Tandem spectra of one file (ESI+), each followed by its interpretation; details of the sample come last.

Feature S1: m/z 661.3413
strong (>30%): 89.060 [C4H9O2+] 133.086 [C6H13O3+] 177.112 [C8H17O4+]
medium (5-30%): 87.044 [C4H7O2+] 547.332
weak (<5%): 105.927 131.070 148.916 175.844 274.977 278.962 317.740 456.989 499.075
Which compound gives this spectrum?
Best ion formula, uncertain: C24H57N2O16S+. Another ion of the same compound would help confirm this. (p = 0.77). RT = 734 s

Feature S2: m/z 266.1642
strong (>30%): 58.065 [C3H8N+] 72.081 [C4H10N+] 195.092 [C13H11N2+] 266.165 [C17H20N3+ precursor]
medium (5-30%): 59.069 209.107 [C14H13N2+]
weak (<5%): 223.123 235.123 248.191 252.021
Annotation?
[M+H]+ of C17H19N3, probably Mirtazapine, CN1CCN2c3ncccc3Cc3ccccc3C2C1. (p = 0.77). RT = 741 s.
Ranked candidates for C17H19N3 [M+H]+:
  Mirtazapine, CN1CCN2c3ncccc3Cc3ccccc3C2C1: 77%
  CC1CN2c3cccnc3Cc3ccccc3C2CN1: 6%
  none of these: 17%

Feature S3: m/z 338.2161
strong (>30%): 115.075 [C6H11O2+] 338.214 [C15H32NO7+ precursor]
medium (5-30%): 57.034 [C3H5O+] 72.081 [C4H10N+] 75.044 [C3H7O2+] 89.060 [C4H9O2+] 97.065 [C6H9O+] 98.096 [C6H12N+] 101.060 [C5H9O2+] 113.060 [C6H9O2+] 116.107 [C6H14NO+] 117.110 131.070 [C6H11O3+] 184.076 189.112 [C9H17O4+] 244.096 320.204
weak (<5%): 59.049 [C3H7O+] 261.131
What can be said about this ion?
Ion C15H32NO7+, likely [M+H]+ of C15H31NO7; structure open. (p = 0.75). RT = 742 s

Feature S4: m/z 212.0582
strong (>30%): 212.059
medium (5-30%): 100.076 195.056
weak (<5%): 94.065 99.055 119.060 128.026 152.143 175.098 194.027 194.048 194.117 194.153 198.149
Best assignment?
Mass differences fit H2O to 194.048. Formula candidates: C9H11ClN3O+ (score 0.87, explains 66%); C6H14NO5S+ (score 0.13, explains 47%). Top candidate: [M+H]+ of C9H10ClN3O. Under C9H11ClN3O+: main product ions: 194.048 C9H9ClN3+, 128.026 C6H7ClN+, 119.060 C7H7N2+, 100.076 C5H10NO+, 99.055 C4H7N2O+, 94.065 C6H8N+. RT = 742 s

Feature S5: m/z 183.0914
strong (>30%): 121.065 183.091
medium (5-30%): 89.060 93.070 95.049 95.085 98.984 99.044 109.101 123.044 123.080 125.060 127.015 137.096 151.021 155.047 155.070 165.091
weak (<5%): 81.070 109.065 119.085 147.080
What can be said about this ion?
Fragments with one fitting formula: 119.085 C9H11+, 109.101 C8H13+, 89.060 C4H9O2+. Often a marker: 89.060 (polyethylene glycol unit); isomers are possible. RT = 747 s

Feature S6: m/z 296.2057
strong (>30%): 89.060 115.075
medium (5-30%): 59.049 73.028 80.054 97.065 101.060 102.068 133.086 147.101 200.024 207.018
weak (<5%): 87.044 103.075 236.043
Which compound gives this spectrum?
Fragments with one fitting formula: 89.060 C4H9O2+, 73.028 C3H5O2+, 59.049 C3H7O+. Often a marker: 89.060 (polyethylene glycol unit); isomers are possible. Formula candidates: C13H30NO6+ (score 0.30, explains 71%). RT = 754 s

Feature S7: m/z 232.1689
strong (>30%): 174.128 [C12H16N+] 232.169 [C15H22NO+ precursor]
What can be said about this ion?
Ion C15H22NO+, likely [M+H]+ of C15H21NO; structure open. (p = 0.87). RT = 757 s

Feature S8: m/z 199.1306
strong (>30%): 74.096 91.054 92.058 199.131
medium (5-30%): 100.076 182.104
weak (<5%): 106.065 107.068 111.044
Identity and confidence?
The ion is C14H16N+. The selected precursor is its M+1 isotope peak. RT = 760 s

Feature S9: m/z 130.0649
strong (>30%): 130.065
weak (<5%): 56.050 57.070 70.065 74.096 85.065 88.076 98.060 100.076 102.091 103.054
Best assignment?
Best ion formula, uncertain: C9H8N+. The call may need more than this one scan. RT = 761 s

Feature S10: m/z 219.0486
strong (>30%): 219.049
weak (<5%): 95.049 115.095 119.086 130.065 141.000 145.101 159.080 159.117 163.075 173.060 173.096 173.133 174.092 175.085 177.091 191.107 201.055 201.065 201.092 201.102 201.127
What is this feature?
Unknown. RT = 762 s

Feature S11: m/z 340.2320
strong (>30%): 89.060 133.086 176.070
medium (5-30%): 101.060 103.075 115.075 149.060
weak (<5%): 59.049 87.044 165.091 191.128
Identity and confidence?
Fragments with one fitting formula: 89.060 C4H9O2+. Often a marker: 89.060 (polyethylene glycol unit); isomers are possible. Formula candidates: C15H34NO7+ (score 0.36, explains 93%). RT = 786 s

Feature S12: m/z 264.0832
strong (>30%): 58.065 [C3H8N+] 264.084 [C11H15NNaO5+ precursor]
weak (<5%): 103.021 112.075 209.845 246.091 246.112 246.148 246.185
Which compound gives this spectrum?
Likely methocarbamol, COc1ccccc1OCC(O)COC(N)=O or a close isomer (C11H15NO5, [M+Na]+). Likely class: Phenol ethers. Another ion of the same compound would help confirm this. (p = 0.85). RT = 801 s

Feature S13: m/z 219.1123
strong (>30%): 56.050 [C3H6N+] 219.113 [C12H15N2O2+ precursor]
medium (5-30%): 100.076 [C5H10NO+] 116.071 [C5H10NO2+] 145.101 [C11H13+] 146.060 [C9H8NO+] 159.091 [C10H11N2+] 159.117 171.055 [C10H7N2O+] 173.096 173.132 177.091 [C11H13O2+] 177.127 187.087 [C11H11N2O+] 191.107 201.091 201.127 204.089 [C11H12N2O2+•]
weak (<5%): 159.080 [C11H11O+] 161.096 189.066 [C10H9N2O2+] 191.143
Which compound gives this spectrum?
[M+H]+ of C12H14N2O2, probably 4-methoxy-1,5-dimethyl-2-phenylpyrazol-3-one, COc1c(C)n(C)n(-c2ccccc2)c1=O. (p = 0.72). RT = 808 s.
Ranked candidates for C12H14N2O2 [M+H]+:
  4-methoxy-1,5-dimethyl-2-phenylpyrazol-3-one, COc1c(C)n(C)n(-c2ccccc2)c1=O: 72%
  none of these: 28%

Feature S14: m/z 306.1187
strong (>30%): 260.114 [C12H14N5O2+] 261.098 [C12H13N4O3+] 278.124 [C12H16N5O3+] 288.108 [C13H14N5O3+] 306.119 [C13H16N5O4+ precursor]
medium (5-30%): 122.060 [C7H8NO+] 139.086 [C7H11N2O+] 204.077 [C10H10N3O2+] 221.103 [C10H13N4O2+] 247.082 [C11H11N4O3+]
weak (<5%): 104.070 [C4H10NO2+] 178.097 221.165 275.077
What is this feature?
Ion C13H16N5O4+, likely [M+H]+ of C13H15N5O4; structure open. (p = 0.80). RT = 821 s

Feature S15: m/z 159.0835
strong (>30%): 142.081 159.084 [C8H15OS+ precursor]
medium (5-30%): 72.044 103.021 [C4H7OS+] 109.101 [C8H13+] 114.055 117.070 131.085
weak (<5%): 55.054 [C4H7+] 57.034 [C3H5O+] 67.054 [C5H7+] 75.026 [C3H7S+] 81.070 [C6H9+] 85.011 [C4H5S+] 87.026 [C4H7S+] 99.026 [C5H7S+] 105.070 [C8H9+] 127.057 [C7H11S+] 127.075 131.049 131.118 144.093
Which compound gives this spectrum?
Best ion formula, uncertain: C8H15OS+. (p = 0.81). RT = 824 s.
Ranked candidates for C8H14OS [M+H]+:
  1-oxido-4-propan-2-ylidenethian-1-ium, CC(C)=C1CC[S+]([O-])CC1: 10%
  none of these: 90%

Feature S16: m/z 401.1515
strong (>30%): 89.060 133.086 178.032 [C9H8NOS+]
medium (5-30%): 80.054 87.044 [C4H7O2+] 102.068 124.081 177.112 296.073 [C17H14NO2S+] 356.094 [C19H18NO4S+] 401.153 [C21H25N2O4S+ precursor]
weak (<5%): 73.028 [C3H5O2+] 117.055 146.094 192.048
Which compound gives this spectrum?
[M+H]+ of C21H24N2O4S; best candidate, uncertain: CC(=O)OC1C(=O)N(CCN(C)C)c2ccccc2SC1c1ccc(O)cc1. (p = 0.52). RT = 825 s.
Ranked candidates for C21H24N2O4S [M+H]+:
  CC(=O)OC1C(=O)N(CCN(C)C)c2ccccc2SC1c1ccc(O)cc1: 52%
  none of these: 48%

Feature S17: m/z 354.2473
strong (>30%): 89.060 [C4H9O2+] 115.075 [C6H11O2+]
medium (5-30%): 59.049 [C3H7O+] 87.044 [C4H7O2+] 101.060 [C5H9O2+] 103.075 [C5H11O2+] 147.101 [C7H15O3+] 354.243
weak (<5%): 97.065 129.091 138.055 205.143
What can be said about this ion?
Best ion formula, uncertain: C16H36NO7+. (p = 0.51). RT = 840 s

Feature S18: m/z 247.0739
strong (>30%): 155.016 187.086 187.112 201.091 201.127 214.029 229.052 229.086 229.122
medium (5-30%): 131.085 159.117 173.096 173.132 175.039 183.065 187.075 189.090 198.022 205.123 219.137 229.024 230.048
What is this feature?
Best ion formula, uncertain: C9H15N2O4S+. Another ion of the same compound would help confirm this. RT = 845 s

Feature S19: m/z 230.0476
strong (>30%): 155.016 [C7H7O2S+]
medium (5-30%): 91.054 [C7H7+] 109.065 [C7H9O+] 119.060 173.027 [C7H9O3S+] 198.022 [C8H8NO3S+]
weak (<5%): 148.039 [C8H6NO2+] 212.107 216.033 230.047 [C9H12NO4S+ precursor]
Identity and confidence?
[M+H]+ of C9H11NO4S; best candidate, uncertain: methyl N-(4-methylphenyl)sulfonylcarbamate, COC(=O)NS(=O)(=O)c1ccc(C)cc1. (p = 0.67). RT = 846 s.
Ranked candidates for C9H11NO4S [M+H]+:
  methyl N-(4-methylphenyl)sulfonylcarbamate, COC(=O)NS(=O)(=O)c1ccc(C)cc1: 67%
  none of these: 33%

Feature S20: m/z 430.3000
strong (>30%): 89.060 [C4H9O2+] 133.086 [C6H13O3+]
medium (5-30%): 59.049 [C3H7O+] 87.044 [C4H7O2+] 103.075 [C5H11O2+] 177.112 [C8H17O4+] 207.092 208.095 236.101 285.069
weak (<5%): 73.065 131.070 [C6H11O3+] 195.112 196.116 207.783 235.097
What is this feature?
Ion C19H44NO9+, likely [M+NH4]+ of C19H40O9; structure open. (p = 0.80). RT = 855 s.
Ranked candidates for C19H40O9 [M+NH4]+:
  CCCOCCOCCOCCOCCOCCOCCOCCOCCO: 10%
  CC(C)OCCOCCOCCOCCOCCOCCOCCOCCO: 5%
  none of these: 85%

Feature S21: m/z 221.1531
strong (>30%): 203.118 203.143 [C14H19O+] 221.153 [C14H21O2+ precursor]
medium (5-30%): 96.044 105.070 [C8H9+] 119.086 [C9H11+] 121.101 [C9H13+] 133.101 [C10H13+] 137.096 [C9H13O+] 145.101 [C11H13+] 159.117 [C12H15+] 161.060 161.096 [C11H13O+] 161.132 [C12H17+] 163.111 [C11H15O+] 175.112 [C12H15O+] 175.148 [C13H19+] 179.106 [C11H15O2+] 179.143 [C12H19O+] 185.132 [C14H17+] 203.070 203.107
Annotation?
The ion is C14H21O2+. (p = 0.99). RT = 856 s

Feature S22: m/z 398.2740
strong (>30%): 89.060 [C4H9O2+] 133.086 [C6H13O3+]
medium (5-30%): 59.049 [C3H7O+] 100.076 101.060 [C5H9O2+] 115.075 [C6H11O2+] 191.128 [C9H19O4+] 299.268
weak (<5%): 57.034 87.044 [C4H7O2+] 97.065 103.075 [C5H11O2+]
What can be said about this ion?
Ion C18H40NO8+, likely [M+NH4]+ of C18H36O8; structure open. (p = 0.85). RT = 858 s

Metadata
Acquired on: Q Exactive HF
Extract: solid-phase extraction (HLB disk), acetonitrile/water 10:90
Method: LC-HRMS Q Exactive HF, positive mode
Material: river surface water
Setting: river, Luxembourg monitoring
Project: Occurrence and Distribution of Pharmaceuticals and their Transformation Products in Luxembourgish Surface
